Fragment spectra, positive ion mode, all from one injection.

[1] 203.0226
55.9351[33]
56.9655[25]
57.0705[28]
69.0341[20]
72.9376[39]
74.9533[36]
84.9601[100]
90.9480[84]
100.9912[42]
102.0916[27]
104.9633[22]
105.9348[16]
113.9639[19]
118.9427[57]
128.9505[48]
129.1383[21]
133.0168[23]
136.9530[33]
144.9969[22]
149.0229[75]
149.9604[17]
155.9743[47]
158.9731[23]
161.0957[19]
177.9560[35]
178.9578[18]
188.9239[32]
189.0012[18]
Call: Reads as inorganic or metal-containing ion. Elutes at 7.3 min.

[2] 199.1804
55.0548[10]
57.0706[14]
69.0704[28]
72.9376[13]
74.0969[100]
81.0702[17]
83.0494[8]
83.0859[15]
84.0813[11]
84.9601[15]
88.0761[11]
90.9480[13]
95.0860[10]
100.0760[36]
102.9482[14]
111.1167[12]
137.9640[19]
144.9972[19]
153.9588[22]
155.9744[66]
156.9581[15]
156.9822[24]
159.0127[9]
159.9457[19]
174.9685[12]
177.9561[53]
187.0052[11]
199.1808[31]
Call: Best ion formula, uncertain: C11H23N2O+. The call may need more than this one scan. Elutes at 7.3 min.

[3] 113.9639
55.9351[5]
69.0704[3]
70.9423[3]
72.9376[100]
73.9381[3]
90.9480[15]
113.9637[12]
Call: Likely iron adduct ion: FeC2H4NO+. Elutes at 7.3 min.

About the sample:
Source: Nelumbo nucifera
Acquired on: Q Exactive
Study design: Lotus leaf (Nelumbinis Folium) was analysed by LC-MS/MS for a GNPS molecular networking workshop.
Method: Q Exactive
Material: leaf
Dataset: Workshop molecular network
Keywords: Lotus leaf (Nelumbinis Folium), GNPS
Accession: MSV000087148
